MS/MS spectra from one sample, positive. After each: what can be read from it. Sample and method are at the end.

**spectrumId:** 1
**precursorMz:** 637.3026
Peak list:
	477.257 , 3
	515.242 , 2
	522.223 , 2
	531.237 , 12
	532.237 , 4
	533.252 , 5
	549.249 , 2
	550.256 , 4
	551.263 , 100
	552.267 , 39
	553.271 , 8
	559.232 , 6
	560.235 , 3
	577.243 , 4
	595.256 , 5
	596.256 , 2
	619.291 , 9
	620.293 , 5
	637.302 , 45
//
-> Formula candidates: C34H46NaO10+, score 0.12. It comes off at 7.0 min.

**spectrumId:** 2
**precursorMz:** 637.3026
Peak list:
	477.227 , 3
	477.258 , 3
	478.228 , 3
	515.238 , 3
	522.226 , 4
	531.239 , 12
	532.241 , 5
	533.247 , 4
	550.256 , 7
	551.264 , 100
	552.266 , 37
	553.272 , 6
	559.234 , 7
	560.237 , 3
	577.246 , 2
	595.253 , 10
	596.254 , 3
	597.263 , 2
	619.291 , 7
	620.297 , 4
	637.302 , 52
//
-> Formula candidates: C34H46NaO10+, score 0.10. It comes off at 7.3 min.

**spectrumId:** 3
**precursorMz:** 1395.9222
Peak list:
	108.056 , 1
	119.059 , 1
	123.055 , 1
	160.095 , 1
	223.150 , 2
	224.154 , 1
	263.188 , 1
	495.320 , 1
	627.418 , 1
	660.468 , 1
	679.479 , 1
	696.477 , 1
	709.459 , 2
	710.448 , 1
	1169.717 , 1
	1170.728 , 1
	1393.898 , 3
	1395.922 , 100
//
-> The ion is C74H132NaO22+. Another ion of the same compound would help confirm this. It comes off at 6.8 min.

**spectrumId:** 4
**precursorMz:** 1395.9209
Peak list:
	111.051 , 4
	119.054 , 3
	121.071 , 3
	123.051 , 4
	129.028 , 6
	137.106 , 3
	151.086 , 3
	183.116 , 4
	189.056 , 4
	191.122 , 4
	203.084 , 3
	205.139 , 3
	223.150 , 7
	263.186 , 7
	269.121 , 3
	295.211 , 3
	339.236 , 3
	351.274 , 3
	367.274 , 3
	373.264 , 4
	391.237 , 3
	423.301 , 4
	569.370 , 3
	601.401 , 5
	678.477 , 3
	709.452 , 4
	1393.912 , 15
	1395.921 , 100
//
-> The ion is C74H132NaO22+. Another ion of the same compound would help confirm this. It comes off at 6.9 min.

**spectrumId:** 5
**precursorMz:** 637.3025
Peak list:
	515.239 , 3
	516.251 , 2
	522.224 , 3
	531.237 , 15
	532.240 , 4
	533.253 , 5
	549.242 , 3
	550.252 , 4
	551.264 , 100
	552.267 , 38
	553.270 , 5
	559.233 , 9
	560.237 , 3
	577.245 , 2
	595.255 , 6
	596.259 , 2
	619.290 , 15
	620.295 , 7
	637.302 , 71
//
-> Losses from the precursor: H2O to 619.290. Formula candidates: C36H45O10+, score 0.81; C24H49N2O17+, score 0.08. The first would be C36H44O10 as [M+H]+. If C36H45O10+: fragments: 619.290 C36H43O9+, 595.255 C33H39O10+, 559.233 C33H35O8+, 551.264 C32H39O8+, 533.253 C32H37O7+, 531.237 C32H35O7+. It comes off at 7.3 min.

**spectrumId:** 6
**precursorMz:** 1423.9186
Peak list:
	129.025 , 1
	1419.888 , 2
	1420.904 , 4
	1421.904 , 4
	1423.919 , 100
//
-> Tentative composition C75H132NaO23+. Another ion of the same compound would help confirm this. It comes off at 6.9 min.

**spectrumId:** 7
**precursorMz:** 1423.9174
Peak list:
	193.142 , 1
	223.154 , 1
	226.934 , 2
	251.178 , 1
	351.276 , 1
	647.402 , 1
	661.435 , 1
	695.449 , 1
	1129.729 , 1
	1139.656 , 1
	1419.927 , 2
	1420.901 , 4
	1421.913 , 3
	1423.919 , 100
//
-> Tentative composition C75H132NaO23+. Another ion of the same compound would help confirm this. It comes off at 6.9 min.

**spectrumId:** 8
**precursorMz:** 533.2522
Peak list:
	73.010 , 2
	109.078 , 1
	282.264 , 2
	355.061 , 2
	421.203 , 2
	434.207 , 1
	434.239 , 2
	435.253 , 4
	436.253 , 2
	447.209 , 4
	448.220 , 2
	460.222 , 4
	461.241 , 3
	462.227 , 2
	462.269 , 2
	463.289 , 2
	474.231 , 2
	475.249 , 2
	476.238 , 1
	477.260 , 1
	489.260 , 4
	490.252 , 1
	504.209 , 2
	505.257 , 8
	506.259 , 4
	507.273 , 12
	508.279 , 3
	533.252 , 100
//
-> Losses from the precursor: CO to 505.257, CO2 to 489.260. It comes off at 7.5 min.

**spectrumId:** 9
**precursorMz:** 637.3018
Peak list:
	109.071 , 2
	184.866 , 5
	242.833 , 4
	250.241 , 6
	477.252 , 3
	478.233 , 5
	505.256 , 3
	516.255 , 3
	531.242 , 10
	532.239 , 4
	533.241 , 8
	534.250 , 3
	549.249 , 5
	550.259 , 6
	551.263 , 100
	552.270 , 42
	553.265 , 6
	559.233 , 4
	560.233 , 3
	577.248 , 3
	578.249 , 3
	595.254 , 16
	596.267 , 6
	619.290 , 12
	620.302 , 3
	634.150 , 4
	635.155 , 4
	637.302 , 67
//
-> Losses from the precursor: H2O to 619.290, C3H6 to 595.254. It comes off at 7.4 min.

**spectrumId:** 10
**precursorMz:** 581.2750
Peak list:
	80.912 , 2
	135.090 , 1
	242.826 , 1
	421.226 , 2
	422.236 , 1
	449.230 , 4
	450.231 , 2
	476.216 , 3
	477.224 , 3 = C30H29N4O2+
	478.235 , 1
	493.220 , 1 = C30H29N4O3+
	494.229 , 2 = C32H32NO4+
	503.244 , 2 = C32H31N4O2+
	521.251 , 5 = C32H33N4O3+
	522.227 , 2 = C33H32NO5+
	522.262 , 2
	534.232 , 1
	537.286 , 6 = C33H37N4O3+
	538.291 , 2
	549.247 , 23 = C33H33N4O4+
	550.253 , 21
	551.261 , 9 = C33H35N4O4+
	552.255 , 2 = C33H34N3O5+
	553.281 , 4 = C33H37N4O4+
	554.280 , 2
	561.218 , 2
	579.236 , 11
	581.276 , 100 = C34H37N4O5+ (precursor)
//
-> Ion C34H37N4O5+, likely [M+H]+ of C34H36N4O5; structure open. This scan alone may not settle the call. Estimated probability 0.75. It comes off at 7.2 min.

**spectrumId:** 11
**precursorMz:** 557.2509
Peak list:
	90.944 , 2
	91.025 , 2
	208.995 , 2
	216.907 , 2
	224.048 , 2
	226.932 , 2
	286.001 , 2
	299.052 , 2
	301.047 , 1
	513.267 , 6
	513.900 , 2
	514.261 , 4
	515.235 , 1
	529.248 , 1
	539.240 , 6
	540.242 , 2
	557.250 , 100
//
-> Losses from the precursor: H2O to 539.240, C2H2O to 515.235. It comes off at 7.2 min.

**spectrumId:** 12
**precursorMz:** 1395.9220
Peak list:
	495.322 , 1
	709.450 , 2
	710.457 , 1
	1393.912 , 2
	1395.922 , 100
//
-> The ion is C74H132NaO22+. Another ion of the same compound would help confirm this. It comes off at 6.8 min.

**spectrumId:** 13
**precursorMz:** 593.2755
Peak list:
	355.059 , 3
	461.229 , 4 = C27H34NaO5+
	462.130 , 5
	463.129 , 4
	464.127 , 4
	476.149 , 5
	489.119 , 2
	491.169 , 4 = C26H28NaO8+
	492.181 , 3
	493.167 , 2
	504.158 , 2
	533.255 , 48
	534.256 , 22
	535.259 , 5
	551.264 , 4
	552.260 , 2
	562.151 , 6
	563.191 , 12
	564.178 , 4
	565.185 , 5
	565.278 , 6 = C31H42NaO8+
	566.217 , 3
	575.268 , 2
	578.588 , 3
	591.191 , 18
	591.268 , 3
	591.384 , 2
	593.275 , 100 = C32H42NaO9+ (precursor)
//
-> Tentative composition C32H42NaO9+. Estimated probability 0.60. It comes off at 7.2 min.

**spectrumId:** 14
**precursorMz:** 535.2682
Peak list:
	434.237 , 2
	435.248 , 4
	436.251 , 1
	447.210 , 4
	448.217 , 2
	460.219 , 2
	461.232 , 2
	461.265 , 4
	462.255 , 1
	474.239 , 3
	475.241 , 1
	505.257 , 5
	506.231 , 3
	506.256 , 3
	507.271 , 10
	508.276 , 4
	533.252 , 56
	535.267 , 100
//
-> Losses from the precursor: CO to 507.271. It comes off at 7.3 min.

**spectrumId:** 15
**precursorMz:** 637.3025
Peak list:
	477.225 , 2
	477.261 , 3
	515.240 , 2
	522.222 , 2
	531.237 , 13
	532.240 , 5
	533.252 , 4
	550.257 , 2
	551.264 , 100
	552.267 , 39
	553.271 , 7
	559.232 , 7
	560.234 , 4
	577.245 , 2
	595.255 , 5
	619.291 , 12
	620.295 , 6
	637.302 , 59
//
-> Losses from the precursor: H2O to 619.291. Formula candidates: C34H46NaO10+, score 0.16; C24H49N2O17+, score 0.08. It comes off at 7.3 min.

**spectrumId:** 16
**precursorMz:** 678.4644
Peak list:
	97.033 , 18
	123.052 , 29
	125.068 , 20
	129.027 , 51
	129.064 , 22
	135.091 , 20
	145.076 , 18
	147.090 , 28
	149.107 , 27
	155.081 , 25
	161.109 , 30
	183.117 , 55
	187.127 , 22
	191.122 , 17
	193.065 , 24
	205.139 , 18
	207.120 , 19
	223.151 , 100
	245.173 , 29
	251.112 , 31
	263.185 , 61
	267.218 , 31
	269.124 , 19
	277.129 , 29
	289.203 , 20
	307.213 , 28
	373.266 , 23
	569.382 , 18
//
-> Unknown. It comes off at 7.1 min.

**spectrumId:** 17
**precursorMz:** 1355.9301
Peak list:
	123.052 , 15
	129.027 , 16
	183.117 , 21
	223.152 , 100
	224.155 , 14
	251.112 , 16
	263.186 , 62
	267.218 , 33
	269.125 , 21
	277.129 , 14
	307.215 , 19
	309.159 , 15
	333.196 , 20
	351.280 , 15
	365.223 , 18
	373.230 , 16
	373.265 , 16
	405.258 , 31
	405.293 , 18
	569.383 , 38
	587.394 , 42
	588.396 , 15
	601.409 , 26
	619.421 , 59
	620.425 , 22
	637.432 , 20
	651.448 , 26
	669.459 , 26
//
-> [M+H-H2O]+ of C74H132O22; probably Symplocolide A, COC1CC(O)CC(=O)OC(C(C)C(O)C(C)CCC2CC(OC)CC(C)O2)C(C)C(O)CC(O)C(C)C(OC)CC2CC=CC(CC(OC)CC(O)CC(=O)OC(C(C)C(O)C(C)CCC3CC(OC)CC(C)O3)C(C)C(O)CC(O)C(C)C(OC)CC3CC=CC(C1)O3)O2 or a near isomer. Some main peaks are unassigned, so the spectrum may be mixed. It comes off at 7.1 min.

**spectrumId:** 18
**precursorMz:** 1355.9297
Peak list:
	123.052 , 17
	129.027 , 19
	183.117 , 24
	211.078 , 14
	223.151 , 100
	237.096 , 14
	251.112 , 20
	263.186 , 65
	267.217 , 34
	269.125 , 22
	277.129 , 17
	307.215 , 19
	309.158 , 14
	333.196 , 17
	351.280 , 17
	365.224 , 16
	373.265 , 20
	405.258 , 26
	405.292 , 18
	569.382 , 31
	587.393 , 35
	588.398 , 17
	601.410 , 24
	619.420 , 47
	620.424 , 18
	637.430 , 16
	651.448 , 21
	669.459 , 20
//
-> [M+H-H2O]+ of C74H132O22; probably Symplocolide A, COC1CC(O)CC(=O)OC(C(C)C(O)C(C)CCC2CC(OC)CC(C)O2)C(C)C(O)CC(O)C(C)C(OC)CC2CC=CC(CC(OC)CC(O)CC(=O)OC(C(C)C(O)C(C)CCC3CC(OC)CC(C)O3)C(C)C(O)CC(O)C(C)C(OC)CC3CC=CC(C1)O3)O2 or a near isomer. Some main peaks are unassigned, so the spectrum may be mixed. It comes off at 7.1 min.

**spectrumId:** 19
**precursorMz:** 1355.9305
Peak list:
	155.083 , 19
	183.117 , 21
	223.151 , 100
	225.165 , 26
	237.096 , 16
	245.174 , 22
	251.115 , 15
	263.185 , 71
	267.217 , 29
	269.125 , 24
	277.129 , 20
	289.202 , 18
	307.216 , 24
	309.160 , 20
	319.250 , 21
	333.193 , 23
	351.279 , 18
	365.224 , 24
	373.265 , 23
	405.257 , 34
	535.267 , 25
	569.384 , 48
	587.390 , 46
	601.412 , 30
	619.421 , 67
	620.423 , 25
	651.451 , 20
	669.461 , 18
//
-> [M+H-H2O]+ of C74H132O22; probably Symplocolide A, COC1CC(O)CC(=O)OC(C(C)C(O)C(C)CCC2CC(OC)CC(C)O2)C(C)C(O)CC(O)C(C)C(OC)CC2CC=CC(CC(OC)CC(O)CC(=O)OC(C(C)C(O)C(C)CCC3CC(OC)CC(C)O3)C(C)C(O)CC(O)C(C)C(OC)CC3CC=CC(C1)O3)O2 or a near isomer. Some main peaks are unassigned, so the spectrum may be mixed. It comes off at 7.2 min.

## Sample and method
Organism: Cyanobacteria
MS platform: maXis
Method: C18 reversed phase, ESI, maXis Q-TOF
Data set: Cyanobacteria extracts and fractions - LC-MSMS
Tags: Cyanobacteria
Accession: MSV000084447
